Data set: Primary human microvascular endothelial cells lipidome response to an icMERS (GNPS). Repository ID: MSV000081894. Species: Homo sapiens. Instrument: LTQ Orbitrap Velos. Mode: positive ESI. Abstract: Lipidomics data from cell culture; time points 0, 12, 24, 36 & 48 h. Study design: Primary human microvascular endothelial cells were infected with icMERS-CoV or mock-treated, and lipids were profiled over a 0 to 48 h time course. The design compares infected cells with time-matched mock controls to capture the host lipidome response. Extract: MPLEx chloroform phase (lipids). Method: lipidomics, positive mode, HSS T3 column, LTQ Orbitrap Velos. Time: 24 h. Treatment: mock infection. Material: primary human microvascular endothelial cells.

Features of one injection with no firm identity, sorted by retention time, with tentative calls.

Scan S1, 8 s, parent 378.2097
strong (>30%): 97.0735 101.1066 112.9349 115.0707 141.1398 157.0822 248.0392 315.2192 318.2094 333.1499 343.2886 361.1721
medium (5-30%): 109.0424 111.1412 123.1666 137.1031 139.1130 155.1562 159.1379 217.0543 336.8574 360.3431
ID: Fragments with one fitting formula: 101.1066 C5H13N2+.

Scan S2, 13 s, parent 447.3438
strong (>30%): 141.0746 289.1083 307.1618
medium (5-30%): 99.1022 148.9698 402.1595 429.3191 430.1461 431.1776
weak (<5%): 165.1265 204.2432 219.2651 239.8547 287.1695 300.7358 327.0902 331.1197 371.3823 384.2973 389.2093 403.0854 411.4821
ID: Ion formula probably C28H47O4+. A better scan would help confirm this. Some main peaks are unassigned, so the spectrum may be mixed.

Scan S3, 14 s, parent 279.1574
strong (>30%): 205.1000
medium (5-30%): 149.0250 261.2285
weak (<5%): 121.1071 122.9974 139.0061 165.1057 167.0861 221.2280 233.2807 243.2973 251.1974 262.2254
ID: Ion formula probably C16H23O4+. A better scan would help confirm this.

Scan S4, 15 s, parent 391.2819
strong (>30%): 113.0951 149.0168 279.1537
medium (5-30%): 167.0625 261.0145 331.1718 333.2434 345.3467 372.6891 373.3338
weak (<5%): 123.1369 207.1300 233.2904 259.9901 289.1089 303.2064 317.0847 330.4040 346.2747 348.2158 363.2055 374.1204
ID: Ion formula probably C24H39O4+. Some main peaks are unassigned, so the spectrum may be mixed.

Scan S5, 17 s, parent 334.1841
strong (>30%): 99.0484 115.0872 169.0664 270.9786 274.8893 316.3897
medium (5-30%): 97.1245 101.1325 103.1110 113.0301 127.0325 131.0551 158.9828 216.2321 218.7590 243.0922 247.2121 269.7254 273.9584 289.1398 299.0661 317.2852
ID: Fragments with one fitting formula: 103.1110 C6H15O+, 101.1325 C7H17+.

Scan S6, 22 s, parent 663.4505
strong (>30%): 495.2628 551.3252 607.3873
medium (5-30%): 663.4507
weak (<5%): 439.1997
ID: Likely Tris(2,4-di-tert-butylphenyl)phosphate, CC(C)(C)c1ccc(OP(=O)(Oc2ccc(C(C)(C)C)cc2C(C)(C)C)Oc2ccc(C(C)(C)C)cc2C(C)(C)C)c(C(C)(C)C)c1 or a close isomer (C42H63O4P, [M+H]+). Likely class: Organic phosphoric acids and derivatives.
Structure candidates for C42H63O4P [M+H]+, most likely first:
- Tris(2,4-di-tert-butylphenyl)phosphate, CC(C)(C)c1ccc(OP(=O)(Oc2ccc(C(C)(C)C)cc2C(C)(C)C)Oc2ccc(C(C)(C)C)cc2C(C)(C)C)c(C(C)(C)C)c1: 40%
- tris(3,5-ditert-butylphenyl) phosphate, CC(C)(C)c1cc(OP(=O)(Oc2cc(C(C)(C)C)cc(C(C)(C)C)c2)Oc2cc(C(C)(C)C)cc(C(C)(C)C)c2)cc(C(C)(C)C)c1: 4%
- other: 56%
Assigned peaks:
- 439.1997: C26H32O4P+
- 495.2628: C30H40O4P+
- 551.3252: C34H48O4P+
- 607.3873: C38H56O4P+
- 663.4507: precursor

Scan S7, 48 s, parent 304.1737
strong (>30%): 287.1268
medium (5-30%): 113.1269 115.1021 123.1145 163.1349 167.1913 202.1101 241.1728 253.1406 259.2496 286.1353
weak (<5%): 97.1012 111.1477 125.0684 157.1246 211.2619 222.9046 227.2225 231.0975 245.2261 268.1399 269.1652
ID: Ion formula probably C14H26NO6+. A better scan would help confirm this. Some main peaks are unassigned, so the spectrum may be mixed.

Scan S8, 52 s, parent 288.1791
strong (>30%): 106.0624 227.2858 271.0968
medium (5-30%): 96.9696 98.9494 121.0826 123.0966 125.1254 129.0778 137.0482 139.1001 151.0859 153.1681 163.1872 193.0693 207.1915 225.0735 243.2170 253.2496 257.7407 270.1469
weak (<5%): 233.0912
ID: Ion formula probably C14H26NO5+. A better scan would help confirm this. Some main peaks are unassigned, so the spectrum may be mixed.

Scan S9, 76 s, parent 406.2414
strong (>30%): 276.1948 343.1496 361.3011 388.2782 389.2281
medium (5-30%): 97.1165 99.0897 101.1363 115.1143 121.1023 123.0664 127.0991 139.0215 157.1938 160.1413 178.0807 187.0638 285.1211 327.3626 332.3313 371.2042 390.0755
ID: Losses from the precursor: H2O + NH3 to 371.2042. Fragments with one fitting formula: 157.1938 C11H25+.

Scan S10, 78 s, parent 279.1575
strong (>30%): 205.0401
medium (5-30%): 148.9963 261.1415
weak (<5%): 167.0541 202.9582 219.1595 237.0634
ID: Composition C16H23O4+; not identified further. A better scan would help confirm this. Some main peaks are unassigned, so the spectrum may be mixed.

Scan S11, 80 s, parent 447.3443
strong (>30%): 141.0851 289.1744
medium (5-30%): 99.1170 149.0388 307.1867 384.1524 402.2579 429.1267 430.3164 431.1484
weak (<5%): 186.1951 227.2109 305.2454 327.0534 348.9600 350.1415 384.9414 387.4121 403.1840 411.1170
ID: Ion formula probably C28H47O4+. Some main peaks are unassigned, so the spectrum may be mixed.

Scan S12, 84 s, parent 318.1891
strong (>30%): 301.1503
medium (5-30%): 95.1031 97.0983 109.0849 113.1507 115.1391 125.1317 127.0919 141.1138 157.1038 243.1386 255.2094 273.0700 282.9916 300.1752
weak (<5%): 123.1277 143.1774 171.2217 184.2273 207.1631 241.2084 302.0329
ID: Ion formula probably C15H28NO6+. A better scan would help confirm this.

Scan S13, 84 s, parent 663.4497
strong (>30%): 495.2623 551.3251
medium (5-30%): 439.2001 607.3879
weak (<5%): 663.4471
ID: Likely Tris(2,4-di-tert-butylphenyl)phosphate, CC(C)(C)c1ccc(OP(=O)(Oc2ccc(C(C)(C)C)cc2C(C)(C)C)Oc2ccc(C(C)(C)C)cc2C(C)(C)C)c(C(C)(C)C)c1 or a close isomer (C42H63O4P, [M+H]+). Likely class: Organic phosphoric acids and derivatives.
Structure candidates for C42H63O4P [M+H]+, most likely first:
- Tris(2,4-di-tert-butylphenyl)phosphate, CC(C)(C)c1ccc(OP(=O)(Oc2ccc(C(C)(C)C)cc2C(C)(C)C)Oc2ccc(C(C)(C)C)cc2C(C)(C)C)c(C(C)(C)C)c1: 40%
- tris(3,5-ditert-butylphenyl) phosphate, CC(C)(C)c1cc(OP(=O)(Oc2cc(C(C)(C)C)cc(C(C)(C)C)c2)Oc2cc(C(C)(C)C)cc(C(C)(C)C)c2)cc(C(C)(C)C)c1: 4%
- other: 56%
Assigned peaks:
- 439.2001: C26H32O4P+
- 495.2623: C30H40O4P+
- 551.3251: C34H48O4P+
- 607.3879: C38H56O4P+
- 663.4471: precursor

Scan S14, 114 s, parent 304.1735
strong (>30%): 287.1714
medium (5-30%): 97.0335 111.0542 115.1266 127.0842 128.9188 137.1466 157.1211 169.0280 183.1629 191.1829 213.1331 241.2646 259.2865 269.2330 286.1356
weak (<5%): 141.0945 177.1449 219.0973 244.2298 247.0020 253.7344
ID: Fragments with one fitting formula: 157.1211 C9H17O2+, 111.0542 C5H7N2O+.

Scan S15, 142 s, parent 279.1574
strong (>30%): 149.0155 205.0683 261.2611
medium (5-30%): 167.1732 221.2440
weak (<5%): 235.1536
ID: Composition C16H23O4+; not identified further. A better scan would help confirm this. Some main peaks are unassigned, so the spectrum may be mixed.

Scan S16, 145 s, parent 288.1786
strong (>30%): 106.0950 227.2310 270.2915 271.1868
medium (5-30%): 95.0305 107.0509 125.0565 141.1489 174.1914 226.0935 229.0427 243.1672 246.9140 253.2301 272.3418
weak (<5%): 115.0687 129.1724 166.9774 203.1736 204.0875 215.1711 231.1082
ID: Ion formula probably C14H26NO5+. A better scan would help confirm this. Some main peaks are unassigned, so the spectrum may be mixed.

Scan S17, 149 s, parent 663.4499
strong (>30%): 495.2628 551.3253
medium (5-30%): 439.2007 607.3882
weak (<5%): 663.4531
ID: Likely Tris(2,4-di-tert-butylphenyl)phosphate, CC(C)(C)c1ccc(OP(=O)(Oc2ccc(C(C)(C)C)cc2C(C)(C)C)Oc2ccc(C(C)(C)C)cc2C(C)(C)C)c(C(C)(C)C)c1 or a close isomer (C42H63O4P, [M+H]+). Likely class: Organic phosphoric acids and derivatives.
Structure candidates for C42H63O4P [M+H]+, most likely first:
- Tris(2,4-di-tert-butylphenyl)phosphate, CC(C)(C)c1ccc(OP(=O)(Oc2ccc(C(C)(C)C)cc2C(C)(C)C)Oc2ccc(C(C)(C)C)cc2C(C)(C)C)c(C(C)(C)C)c1: 40%
- tris(3,5-ditert-butylphenyl) phosphate, CC(C)(C)c1cc(OP(=O)(Oc2cc(C(C)(C)C)cc(C(C)(C)C)c2)Oc2cc(C(C)(C)C)cc(C(C)(C)C)c2)cc(C(C)(C)C)c1: 4%
- other: 56%
Assigned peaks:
- 439.2007: C26H32O4P+
- 495.2628: C30H40O4P+
- 551.3253: C34H48O4P+
- 607.3882: C38H56O4P+
- 663.4531: precursor

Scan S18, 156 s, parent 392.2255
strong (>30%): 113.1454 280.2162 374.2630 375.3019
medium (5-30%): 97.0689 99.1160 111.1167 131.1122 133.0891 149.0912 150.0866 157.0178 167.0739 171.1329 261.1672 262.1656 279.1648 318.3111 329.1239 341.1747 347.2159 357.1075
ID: Fragments with one fitting formula: 149.0912 C5H13N2O3+, 111.1167 C8H15+, 99.1160 C7H15+.

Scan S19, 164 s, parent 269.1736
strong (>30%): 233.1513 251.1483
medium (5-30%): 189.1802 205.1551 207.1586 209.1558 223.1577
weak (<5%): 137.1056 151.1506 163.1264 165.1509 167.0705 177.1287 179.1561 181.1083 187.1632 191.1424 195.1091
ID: Composition C15H25O4+; not identified further. A better scan would help confirm this. Some main peaks are unassigned, so the spectrum may be mixed.

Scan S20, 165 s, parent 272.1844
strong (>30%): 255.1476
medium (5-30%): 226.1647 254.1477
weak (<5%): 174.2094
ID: Composition C14H26NO4+; not identified further. A better scan would help confirm this.

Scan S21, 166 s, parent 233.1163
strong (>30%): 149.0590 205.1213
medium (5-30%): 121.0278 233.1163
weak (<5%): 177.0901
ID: Tentatively 5-(4-ethoxyphenyl)-3-methyl-5-oxopentanoic acid, CCOc1ccc(C(=O)CC(C)CC(=O)O)cc1 or a related isomer (C14H18O4, [M+H-H2O]+). Likely class: Organooxygen compounds.
Structure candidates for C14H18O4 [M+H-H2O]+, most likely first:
- 5-(4-ethoxyphenyl)-3-methyl-5-oxopentanoic acid, CCOc1ccc(C(=O)CC(C)CC(=O)O)cc1: 30%
- other: 70%
Assigned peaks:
- 121.0278: C7H5O2+
- 149.0590: C9H9O2+
- 205.1213: C13H17O2+
- 233.1163: precursor

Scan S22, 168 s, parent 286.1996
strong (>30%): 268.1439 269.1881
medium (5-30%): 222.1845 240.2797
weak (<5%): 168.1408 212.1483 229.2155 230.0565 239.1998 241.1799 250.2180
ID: Ion formula probably C15H28NO4+. A better scan would help confirm this. Some main peaks are unassigned, so the spectrum may be mixed.
